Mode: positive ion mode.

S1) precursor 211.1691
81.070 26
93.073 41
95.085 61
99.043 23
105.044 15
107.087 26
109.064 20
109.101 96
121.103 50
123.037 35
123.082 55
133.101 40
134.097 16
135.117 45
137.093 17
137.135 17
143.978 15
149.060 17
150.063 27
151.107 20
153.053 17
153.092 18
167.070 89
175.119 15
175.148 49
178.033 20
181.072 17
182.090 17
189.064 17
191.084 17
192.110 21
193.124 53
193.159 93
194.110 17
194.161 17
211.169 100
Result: Ion formula C13H23O2+; adduct and structure open. May be an in-source fragment. Retention 3.0 min.

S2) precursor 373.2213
81.072 2
89.060 6 C4H9O2+
95.085 2
101.062 2
107.085 3
109.101 14 C8H13+
110.098 2
119.086 9
123.081 4
123.116 2
125.099 2
127.037 2
127.112 2
133.101 6 C10H13+
135.116 21 C10H15+
136.122 2
137.097 6
144.075 4
145.049 2
147.113 2
151.113 5
151.149 5 C11H19+
175.149 10
176.149 3
177.113 2
179.068 4
193.158 35 C13H21O+ (loss of C6H12O6)
194.159 5
211.091 2
211.169 100 C13H23O2+ (loss of C6H10O5)
212.175 11
213.175 2
266.106 2
371.161 2
371.196 2
373.218 2 C19H33O7+ (precursor)
Result: Tentatively CC1=C(CCC(C)OC2OC(CO)C(O)C(O)C2O)C(C)(C)CC(=O)C1 or a related isomer (C19H32O7, [M+H]+). Confidence 0.55. Retention 3.0 min.
Ranked candidates for C19H32O7 [M+H]+: CC1=C(CCC(C)OC2OC(CO)C(O)C(O)C2O)C(C)(C)CC(=O)C1, p=0.55 | something else, p=0.45

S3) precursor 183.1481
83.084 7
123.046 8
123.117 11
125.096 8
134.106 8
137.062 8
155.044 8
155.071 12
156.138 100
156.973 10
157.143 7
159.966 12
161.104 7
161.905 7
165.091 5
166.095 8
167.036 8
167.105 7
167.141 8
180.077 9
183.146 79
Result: Small ions: 156.138 C9H18NO+, 125.096 C8H13O+, 123.117 C9H15+. No confident formula. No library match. Retention 3.0 min.

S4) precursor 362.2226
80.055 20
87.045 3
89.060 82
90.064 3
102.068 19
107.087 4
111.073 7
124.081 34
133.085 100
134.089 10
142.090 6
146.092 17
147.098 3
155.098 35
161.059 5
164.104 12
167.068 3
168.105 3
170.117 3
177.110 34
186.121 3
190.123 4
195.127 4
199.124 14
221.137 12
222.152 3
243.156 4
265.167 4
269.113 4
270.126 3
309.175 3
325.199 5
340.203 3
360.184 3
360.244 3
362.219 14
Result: Small ions: 146.092 C5H12N3O2+, 89.060 C4H9O2+. Commonly read as 89.060 (polyethylene glycol unit), though other structures fit. No confident formula. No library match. Retention 3.0 min.

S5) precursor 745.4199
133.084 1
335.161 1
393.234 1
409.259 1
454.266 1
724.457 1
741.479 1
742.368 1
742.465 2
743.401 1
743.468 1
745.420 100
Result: Best ion formula, uncertain: C32H66NaO17+. A better scan would help confirm this. Retention 3.0 min.

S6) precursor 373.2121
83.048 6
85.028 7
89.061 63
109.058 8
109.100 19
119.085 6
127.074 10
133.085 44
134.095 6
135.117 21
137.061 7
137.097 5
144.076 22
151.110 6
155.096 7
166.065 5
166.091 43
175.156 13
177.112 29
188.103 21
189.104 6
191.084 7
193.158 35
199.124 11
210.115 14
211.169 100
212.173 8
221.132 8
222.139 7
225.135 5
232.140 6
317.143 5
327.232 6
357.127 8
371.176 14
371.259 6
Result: Small ions: 144.076 C5H10N3O2+, 135.117 C10H15+, 119.085 C9H11+, 85.028 C4H5O2+. No confident formula. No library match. Retention 3.0 min.

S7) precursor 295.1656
83.052 2
93.086 2
95.045 3
95.087 3
97.102 6
107.052 2
121.040 38 C6H5N2O+ (loss of C9H18O3)
122.065 2
123.080 4 C8H11O+ (loss of C7H12N2O3)
125.095 4
133.061 3
137.098 4
139.048 4
139.117 3
157.122 2
159.116 7 C12H15+ (loss of C3H8N2O4)
161.063 3
161.099 2
165.128 4 C11H17O+ (loss of C4H6N2O3)
167.096 3
167.141 3
169.097 3
179.062 3
183.096 3
187.147 3
193.122 4 C12H17O2+ (loss of C3H6N2O2)
209.093 3
264.082 3
275.107 3
277.154 79 C15H21N2O3+ (loss of H2O)
278.157 13
279.153 4
279.192 3
293.134 3
293.176 4
295.165 100 C15H23N2O4+ (precursor)
Result: Best ion formula, uncertain: C15H23N2O4+. Confidence 0.59. Retention 3.0 min.

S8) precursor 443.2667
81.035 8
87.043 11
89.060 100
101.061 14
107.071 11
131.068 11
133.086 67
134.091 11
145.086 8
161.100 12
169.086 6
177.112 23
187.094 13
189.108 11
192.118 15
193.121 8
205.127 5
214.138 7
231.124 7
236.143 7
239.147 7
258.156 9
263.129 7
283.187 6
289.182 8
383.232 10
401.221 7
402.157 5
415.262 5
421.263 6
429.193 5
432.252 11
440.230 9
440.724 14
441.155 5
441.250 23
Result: Small ions: 145.086 C7H13O3+, 133.086 C6H13O3+, 107.071 C4H11O3+, 89.060 C4H9O2+. Commonly read as 133.086 (polyethylene glycol unit), 89.060 (polyethylene glycol unit), though other structures fit. No confident formula. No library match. Retention 3.0 min.

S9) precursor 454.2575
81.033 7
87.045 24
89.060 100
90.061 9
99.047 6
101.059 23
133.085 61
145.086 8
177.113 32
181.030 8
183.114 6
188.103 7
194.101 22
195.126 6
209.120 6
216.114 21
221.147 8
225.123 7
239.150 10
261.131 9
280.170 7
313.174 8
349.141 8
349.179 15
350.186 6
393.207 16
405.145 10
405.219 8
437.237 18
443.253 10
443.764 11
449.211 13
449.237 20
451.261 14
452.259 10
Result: Small ions: 145.086 C7H13O3+, 89.060 C4H9O2+, 87.045 C4H7O2+, 81.033 C5H5O+. Commonly read as 89.060 (polyethylene glycol unit), though other structures fit. No confident formula. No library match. Retention 3.0 min.

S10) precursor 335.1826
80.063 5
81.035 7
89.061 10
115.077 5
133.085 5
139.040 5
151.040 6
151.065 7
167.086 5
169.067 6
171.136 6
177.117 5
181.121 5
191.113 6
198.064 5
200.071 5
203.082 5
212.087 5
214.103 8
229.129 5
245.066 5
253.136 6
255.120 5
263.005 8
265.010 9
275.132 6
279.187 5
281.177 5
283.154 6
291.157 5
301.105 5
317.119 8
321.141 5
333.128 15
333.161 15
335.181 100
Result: Best ion formula, uncertain: C17H28NaO5+. A better scan would help confirm this. Retention 3.0 min.

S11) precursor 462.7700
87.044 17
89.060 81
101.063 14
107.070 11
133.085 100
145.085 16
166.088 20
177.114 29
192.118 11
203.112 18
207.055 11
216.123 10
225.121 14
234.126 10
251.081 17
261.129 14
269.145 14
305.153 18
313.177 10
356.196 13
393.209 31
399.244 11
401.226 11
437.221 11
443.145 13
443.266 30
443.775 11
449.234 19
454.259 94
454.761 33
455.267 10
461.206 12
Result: Small ions: 107.070 C4H11O3+, 89.060 C4H9O2+, 87.044 C4H7O2+. Commonly read as 89.060 (polyethylene glycol unit), though other structures fit. No confident formula. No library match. Retention 3.0 min.

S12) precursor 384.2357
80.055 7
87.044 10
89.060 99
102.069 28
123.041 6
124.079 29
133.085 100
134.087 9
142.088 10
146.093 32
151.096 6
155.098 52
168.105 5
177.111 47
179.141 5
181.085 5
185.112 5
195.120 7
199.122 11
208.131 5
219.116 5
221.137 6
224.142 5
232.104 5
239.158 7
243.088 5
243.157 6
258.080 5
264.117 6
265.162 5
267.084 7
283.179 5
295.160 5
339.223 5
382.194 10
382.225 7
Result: Small ions: 89.060 C4H9O2+, 87.044 C4H7O2+. Commonly read as 89.060 (polyethylene glycol unit), though other structures fit. No confident formula. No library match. Retention 3.0 min.

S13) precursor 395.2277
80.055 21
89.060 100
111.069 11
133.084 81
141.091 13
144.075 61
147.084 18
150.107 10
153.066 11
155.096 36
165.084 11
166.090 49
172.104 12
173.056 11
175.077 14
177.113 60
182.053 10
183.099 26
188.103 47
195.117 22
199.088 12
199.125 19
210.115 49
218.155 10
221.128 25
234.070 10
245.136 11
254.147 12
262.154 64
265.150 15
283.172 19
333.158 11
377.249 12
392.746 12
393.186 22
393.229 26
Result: Small ions: 173.056 C6H9N2O4+, 153.066 C7H9N2O2+, 89.060 C4H9O2+. Commonly read as 89.060 (polyethylene glycol unit), though other structures fit. No confident formula. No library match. Retention 3.1 min.

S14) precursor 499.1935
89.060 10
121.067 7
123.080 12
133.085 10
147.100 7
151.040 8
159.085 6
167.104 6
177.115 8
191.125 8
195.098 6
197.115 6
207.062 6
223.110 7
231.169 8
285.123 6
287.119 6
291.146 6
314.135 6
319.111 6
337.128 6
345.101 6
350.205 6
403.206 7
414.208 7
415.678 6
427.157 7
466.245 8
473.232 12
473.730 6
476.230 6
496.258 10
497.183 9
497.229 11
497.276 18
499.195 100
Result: Best ion formula, uncertain: C25H32NaO9+. A better scan would help confirm this. Retention 3.1 min.

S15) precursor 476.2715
87.045 8 C4H7O2+
89.060 100 C4H9O2+
101.063 14
107.069 13
117.073 6
133.086 51 C6H13O3+
145.084 11
177.114 29 C9H13N4+
183.115 6
188.101 8
189.112 9
214.127 6
221.139 7 C11H17N4O+
225.124 6 C11H17N2O3+
236.145 7
247.133 5 C15H19O3+
258.158 9
261.130 6
269.150 13 C13H21N2O4+
280.174 7
291.162 9
305.154 8
349.187 13
383.227 6
393.209 31
405.205 6
405.258 5 C19H37N2O7+ (loss of CHN3O)
415.231 31 C19H33N3O7+•
416.227 7
419.224 5
437.236 16
438.239 5
449.225 6
465.279 15
465.782 7
476.271 7 C20H38N5O8+ (precursor)
Result: Best ion formula, uncertain: C20H38N5O8+. The call may need more than this one scan. Confidence 0.51. Retention 3.1 min.

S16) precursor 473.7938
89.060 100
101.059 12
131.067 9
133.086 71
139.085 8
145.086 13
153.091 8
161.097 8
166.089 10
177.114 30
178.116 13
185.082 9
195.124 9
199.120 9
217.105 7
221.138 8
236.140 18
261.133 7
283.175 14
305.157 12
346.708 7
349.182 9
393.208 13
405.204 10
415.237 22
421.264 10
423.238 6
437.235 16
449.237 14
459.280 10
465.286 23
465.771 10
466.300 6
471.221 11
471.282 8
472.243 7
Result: Small ions: 145.086 C7H13O3+, 133.086 C6H13O3+, 89.060 C4H9O2+. Commonly read as 133.086 (polyethylene glycol unit), 89.060 (polyethylene glycol unit), though other structures fit. No confident formula. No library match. Retention 3.1 min.
